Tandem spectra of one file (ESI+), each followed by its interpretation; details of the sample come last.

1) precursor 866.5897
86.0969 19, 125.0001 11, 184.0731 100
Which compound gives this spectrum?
Peaks explained: 184.0731 C5H15NO4P+, 125.0001 C2H6O4P+, 86.0969 C5H12N+. Tentatively the lipid PC 40:6;O2 (C48H84NO10P, [M+H]+). (p = 0.69). tR 6.1 min.

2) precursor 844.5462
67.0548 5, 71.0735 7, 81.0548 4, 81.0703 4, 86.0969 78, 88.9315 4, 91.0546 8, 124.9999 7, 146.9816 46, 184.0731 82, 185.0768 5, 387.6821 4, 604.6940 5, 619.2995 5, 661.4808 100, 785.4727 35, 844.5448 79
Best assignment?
Fragments: 785.4727 C43H71NaO9P+, 146.9816 C2H5NaO4P+, 91.0546 C7H7+, 86.0969 C5H12N+, 67.0548 C5H7+. Likely the lipid PC 38:6;O (C46H80NO9P, [M+Na]+). (p = 0.76). tR 6.1 min.

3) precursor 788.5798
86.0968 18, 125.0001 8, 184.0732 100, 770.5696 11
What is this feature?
Best ion formula, uncertain: C43H83NO9P+. tR 6.4 min.

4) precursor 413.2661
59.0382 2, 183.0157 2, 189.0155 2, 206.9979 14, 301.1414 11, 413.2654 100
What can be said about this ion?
Fragments: 301.1414 C16H22NaO4+, 189.0155 C8H6NaO4+. Likely formula C24H38O4 ([M+Na]+, ion C24H38NaO4+). tR 6.4 min.

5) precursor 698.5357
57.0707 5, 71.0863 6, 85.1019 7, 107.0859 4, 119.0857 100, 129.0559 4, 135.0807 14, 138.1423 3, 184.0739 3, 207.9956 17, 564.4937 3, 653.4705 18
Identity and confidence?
Fragments with one fitting formula: 135.0807 C9H11O+, 119.0857 C9H11+, 85.1019 C6H13+. Formula: undetermined. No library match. tR 6.4 min.

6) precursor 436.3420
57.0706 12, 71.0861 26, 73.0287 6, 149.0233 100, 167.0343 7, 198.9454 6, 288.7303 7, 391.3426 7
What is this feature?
Assigned ions: 149.0233 C8H5O3+, 71.0861 C5H11+. Likely formula C26H42O4 ([M+NH4]+, ion C26H46NO4+). (p = 0.91). tR 6.5 min.
Possible structures for C26H42O4 [M+NH4]+ (probability): Dinonyl phthalate, CCCCCCCCCOC(=O)c1ccccc1C(=O)OCCCCCCCCC: 11%; Octyl decyl phthalate, CCCCCCCCCCOC(=O)c1ccccc1C(=O)OCCCCCCCC: 5%; 1-O-heptyl 2-O-undecyl benzene-1,2-dicarboxylate, CCCCCCCCCCCOC(=O)c1ccccc1C(=O)OCCCCCCC: 4%; bis(2-ethylheptyl) benzene-1,2-dicarboxylate, CCCCCC(CC)COC(=O)c1ccccc1C(=O)OCC(CC)CCCCC: 3%; something else: 77%

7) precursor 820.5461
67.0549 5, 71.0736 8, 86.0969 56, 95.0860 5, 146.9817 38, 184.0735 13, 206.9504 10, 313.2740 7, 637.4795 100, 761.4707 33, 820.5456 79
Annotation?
Fragments: 313.2740 C19H37O3+, 146.9817 C2H5NaO4P+, 95.0860 C7H11+, 86.0969 C5H12N+. Likely formula C44H80NO9P ([M+Na]+, ion C44H80NNaO9P+). (p = 0.75). tR 6.5 min.

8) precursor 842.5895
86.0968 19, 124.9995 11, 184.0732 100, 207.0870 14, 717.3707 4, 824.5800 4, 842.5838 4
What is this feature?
Fragments: 207.0870 C8H15O6+, 184.0732 C5H15NO4P+, 124.9995 C2H6O4P+, 86.0968 C5H12N+. Tentatively the lipid PC 38:4;O2 (C46H84NO10P, [M+H]+). (p = 0.65). tR 6.5 min.

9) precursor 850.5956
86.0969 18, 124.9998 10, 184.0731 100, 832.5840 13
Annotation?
Fragment formulas: 832.5840 C48H83NO8P+, 184.0731 C5H15NO4P+, 124.9998 C2H6O4P+, 86.0969 C5H12N+. Likely formula C48H84NO9P ([M+H]+, ion C48H85NO9P+). (p = 0.88). tR 6.7 min.

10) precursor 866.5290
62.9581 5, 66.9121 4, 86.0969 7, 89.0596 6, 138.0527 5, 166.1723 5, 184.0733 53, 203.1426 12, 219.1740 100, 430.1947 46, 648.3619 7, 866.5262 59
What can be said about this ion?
Fragments with one fitting formula: 89.0596 C4H9O2+, 86.0969 C5H12N+. Formula: undetermined. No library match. tR 6.7 min.

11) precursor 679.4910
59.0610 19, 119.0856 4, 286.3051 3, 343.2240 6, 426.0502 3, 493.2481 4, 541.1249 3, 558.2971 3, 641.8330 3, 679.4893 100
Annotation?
Fragments with one fitting formula: 119.0856 C9H11+, 59.0610 C2H7N2+. Formula: undetermined. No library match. tR 6.8 min.

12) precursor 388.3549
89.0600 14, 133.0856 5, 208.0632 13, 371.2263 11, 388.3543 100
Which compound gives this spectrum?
Best ion formula, uncertain: C24H47NNaO+. Another ion of the same compound would help confirm this. tR 6.9 min.

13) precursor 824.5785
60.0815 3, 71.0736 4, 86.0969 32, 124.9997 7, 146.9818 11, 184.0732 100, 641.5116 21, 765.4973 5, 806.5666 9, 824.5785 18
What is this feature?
Best ion formula, uncertain: C44H84NNaO9P+. Another ion of the same compound would help confirm this. (p = 0.72). tR 6.9 min.

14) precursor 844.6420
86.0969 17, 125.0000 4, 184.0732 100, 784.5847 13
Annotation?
Main product ions: 184.0732 C5H15NO4P+, 86.0969 C5H12N+. Best ion formula, uncertain: C47H91NO9P+. (p = 0.65). tR 7.0 min.

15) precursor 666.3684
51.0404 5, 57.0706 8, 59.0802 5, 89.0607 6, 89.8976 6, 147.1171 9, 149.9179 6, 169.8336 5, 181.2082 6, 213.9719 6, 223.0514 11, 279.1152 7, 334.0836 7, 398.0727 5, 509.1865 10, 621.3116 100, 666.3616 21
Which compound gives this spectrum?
Losses from the precursor: C2H7N to 621.3116. Fragments with one fitting formula: 147.1171 C11H15+, 57.0706 C4H9+. Formula: undetermined. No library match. tR 7.0 min.

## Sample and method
Sample origin: Homo sapiens
Instrument: Q-Exactive HF
Study design: Metabolomic and lipidomic profiling of samples from people taking part in intensive mindfulness training retreats. Samples were collected before and after the training to look for molecular changes linked to mindfulness.
Time: after training
Treatment: after mindfulness training
Study: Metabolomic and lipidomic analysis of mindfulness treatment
